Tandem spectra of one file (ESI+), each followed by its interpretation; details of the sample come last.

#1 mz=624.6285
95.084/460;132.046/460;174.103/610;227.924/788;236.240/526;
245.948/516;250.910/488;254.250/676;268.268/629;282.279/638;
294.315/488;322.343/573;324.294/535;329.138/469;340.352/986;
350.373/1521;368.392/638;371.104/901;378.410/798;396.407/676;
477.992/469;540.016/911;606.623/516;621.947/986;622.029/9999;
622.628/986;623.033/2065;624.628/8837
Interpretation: Tentative composition C40H82NO3+. Some main peaks are unassigned, so the spectrum may be mixed. Retention 733 s.

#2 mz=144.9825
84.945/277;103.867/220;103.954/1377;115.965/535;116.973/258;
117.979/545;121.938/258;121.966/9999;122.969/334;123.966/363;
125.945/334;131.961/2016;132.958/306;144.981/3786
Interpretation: Reads as inorganic or metal-containing ion. Retention 735 s.

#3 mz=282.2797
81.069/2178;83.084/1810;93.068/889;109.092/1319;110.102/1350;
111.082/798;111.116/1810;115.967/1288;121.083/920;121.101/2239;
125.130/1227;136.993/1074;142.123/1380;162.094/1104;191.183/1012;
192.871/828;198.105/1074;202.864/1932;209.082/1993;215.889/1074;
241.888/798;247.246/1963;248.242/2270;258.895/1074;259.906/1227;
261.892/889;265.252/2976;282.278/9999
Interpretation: Losses from the precursor: NH3 to 265.252. Tentative composition C18H36NO+. Retention 734 s.

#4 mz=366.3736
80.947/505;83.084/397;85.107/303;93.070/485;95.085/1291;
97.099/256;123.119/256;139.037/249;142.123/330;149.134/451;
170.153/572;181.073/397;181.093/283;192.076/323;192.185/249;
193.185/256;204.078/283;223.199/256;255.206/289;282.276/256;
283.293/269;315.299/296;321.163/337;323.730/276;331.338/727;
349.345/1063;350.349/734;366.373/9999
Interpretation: A weak lead: FA 24:1 amide, C24H47NO, [M+H]+. Retention 729 s.

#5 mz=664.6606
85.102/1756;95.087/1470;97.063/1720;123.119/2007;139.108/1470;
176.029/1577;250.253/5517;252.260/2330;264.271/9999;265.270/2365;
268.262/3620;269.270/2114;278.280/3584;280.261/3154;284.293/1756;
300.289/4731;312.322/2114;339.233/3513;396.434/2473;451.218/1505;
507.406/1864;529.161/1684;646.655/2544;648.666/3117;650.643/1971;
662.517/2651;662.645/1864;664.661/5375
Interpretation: Tentative composition C43H86NO3+. Retention 731 s.

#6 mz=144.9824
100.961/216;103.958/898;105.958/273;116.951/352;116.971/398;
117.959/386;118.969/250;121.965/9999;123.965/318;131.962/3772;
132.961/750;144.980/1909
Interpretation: Reads as inorganic or metal-containing ion. Retention 738 s.

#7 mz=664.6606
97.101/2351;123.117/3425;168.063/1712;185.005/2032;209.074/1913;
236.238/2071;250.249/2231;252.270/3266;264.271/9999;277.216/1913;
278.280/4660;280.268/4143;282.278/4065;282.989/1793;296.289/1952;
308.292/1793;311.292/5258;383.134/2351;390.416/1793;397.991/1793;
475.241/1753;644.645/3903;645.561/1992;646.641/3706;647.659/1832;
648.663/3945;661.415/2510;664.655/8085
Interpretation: Low-mass fragments fit 123.117 C9H15+, 97.101 C7H13+. Formula: undetermined. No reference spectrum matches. Retention 736 s.

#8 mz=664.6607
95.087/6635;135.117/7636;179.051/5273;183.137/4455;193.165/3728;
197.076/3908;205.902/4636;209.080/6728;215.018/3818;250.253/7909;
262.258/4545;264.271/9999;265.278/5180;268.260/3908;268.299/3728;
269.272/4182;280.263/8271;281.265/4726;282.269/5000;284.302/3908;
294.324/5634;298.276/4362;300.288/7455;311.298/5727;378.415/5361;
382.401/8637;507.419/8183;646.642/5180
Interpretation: Tentative composition C43H86NO3+. Some main peaks are unassigned, so the spectrum may be mixed. Retention 730 s.

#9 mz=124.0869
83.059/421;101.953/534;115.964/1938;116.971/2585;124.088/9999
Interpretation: Tentative composition C6H10N3+. Retention 732 s.

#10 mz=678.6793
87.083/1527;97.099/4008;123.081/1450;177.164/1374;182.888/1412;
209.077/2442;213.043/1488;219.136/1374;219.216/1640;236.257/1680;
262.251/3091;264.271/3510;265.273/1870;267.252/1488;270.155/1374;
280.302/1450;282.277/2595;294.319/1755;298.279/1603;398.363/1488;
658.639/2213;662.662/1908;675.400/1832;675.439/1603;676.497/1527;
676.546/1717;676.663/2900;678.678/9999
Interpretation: Tentative composition C44H88NO3+. This scan alone may not settle the call. Some main peaks are unassigned, so the spectrum may be mixed. Retention 729 s.

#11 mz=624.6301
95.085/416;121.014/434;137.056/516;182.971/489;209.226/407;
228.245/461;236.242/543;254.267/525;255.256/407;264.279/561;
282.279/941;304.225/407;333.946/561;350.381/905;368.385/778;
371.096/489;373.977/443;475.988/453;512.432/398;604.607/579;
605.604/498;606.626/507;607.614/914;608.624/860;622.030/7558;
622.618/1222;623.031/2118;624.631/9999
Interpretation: Tentative composition C40H82NO3+. This scan alone may not settle the call. Retention 731 s.

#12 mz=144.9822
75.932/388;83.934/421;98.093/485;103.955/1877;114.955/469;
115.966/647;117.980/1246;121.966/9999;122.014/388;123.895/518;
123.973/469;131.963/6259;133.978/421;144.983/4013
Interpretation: Reads as inorganic or metal-containing ion. Retention 730 s.

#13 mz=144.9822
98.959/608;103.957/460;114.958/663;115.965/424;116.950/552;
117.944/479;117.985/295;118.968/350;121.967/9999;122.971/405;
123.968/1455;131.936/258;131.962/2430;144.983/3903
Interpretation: Reads as inorganic or metal-containing ion. Retention 737 s.

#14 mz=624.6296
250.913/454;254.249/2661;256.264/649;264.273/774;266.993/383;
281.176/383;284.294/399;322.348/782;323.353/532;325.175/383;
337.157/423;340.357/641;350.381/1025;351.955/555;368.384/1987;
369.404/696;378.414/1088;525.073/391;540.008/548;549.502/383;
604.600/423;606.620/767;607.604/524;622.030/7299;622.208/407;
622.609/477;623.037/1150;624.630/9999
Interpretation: Losses from the precursor: H2O to 606.620. Tentative composition C40H82NO3+. Retention 738 s.

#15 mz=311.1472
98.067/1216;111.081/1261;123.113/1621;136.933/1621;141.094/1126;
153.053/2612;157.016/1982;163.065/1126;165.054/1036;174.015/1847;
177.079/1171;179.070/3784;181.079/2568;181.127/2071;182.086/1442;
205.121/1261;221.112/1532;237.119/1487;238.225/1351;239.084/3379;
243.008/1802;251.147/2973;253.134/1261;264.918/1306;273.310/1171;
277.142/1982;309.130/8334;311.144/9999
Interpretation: Tentative composition C14H24NaO6+. The call may need more than this one scan. Retention 734 s.

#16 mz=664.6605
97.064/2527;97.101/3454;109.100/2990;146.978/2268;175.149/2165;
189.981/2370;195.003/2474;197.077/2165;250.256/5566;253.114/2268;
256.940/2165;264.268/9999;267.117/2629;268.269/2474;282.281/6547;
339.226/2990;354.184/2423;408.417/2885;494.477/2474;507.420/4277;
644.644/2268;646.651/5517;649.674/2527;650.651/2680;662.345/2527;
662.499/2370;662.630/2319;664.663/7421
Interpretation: Losses from the precursor: H2O to 646.651. A weak lead: Cer 43:1;O2, C43H85NO3, [M+H]+. Retention 738 s.

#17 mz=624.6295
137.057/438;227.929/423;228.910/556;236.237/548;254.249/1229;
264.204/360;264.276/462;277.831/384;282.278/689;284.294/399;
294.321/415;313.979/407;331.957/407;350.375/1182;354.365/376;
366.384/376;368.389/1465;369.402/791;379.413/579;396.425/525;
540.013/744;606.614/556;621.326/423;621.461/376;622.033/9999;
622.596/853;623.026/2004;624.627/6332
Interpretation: Tentative composition C40H82NO3+. Some main peaks are unassigned, so the spectrum may be mixed. Retention 732 s.

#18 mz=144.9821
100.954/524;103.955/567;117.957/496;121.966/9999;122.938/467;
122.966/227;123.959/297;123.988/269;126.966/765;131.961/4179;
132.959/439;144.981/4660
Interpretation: Reads as inorganic or metal-containing ion. Retention 733 s.

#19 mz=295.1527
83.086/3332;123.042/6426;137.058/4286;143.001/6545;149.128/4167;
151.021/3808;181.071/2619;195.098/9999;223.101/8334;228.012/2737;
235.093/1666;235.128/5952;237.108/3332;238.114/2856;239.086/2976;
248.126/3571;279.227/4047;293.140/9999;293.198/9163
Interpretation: Low-mass fragments fit 149.128 C6H17N2O2+, 83.086 C6H11+. Formula: undetermined. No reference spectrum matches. Retention 734 s.

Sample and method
Species: Citrus sinensis
Mass spectrometer: maXis 4G
Preparation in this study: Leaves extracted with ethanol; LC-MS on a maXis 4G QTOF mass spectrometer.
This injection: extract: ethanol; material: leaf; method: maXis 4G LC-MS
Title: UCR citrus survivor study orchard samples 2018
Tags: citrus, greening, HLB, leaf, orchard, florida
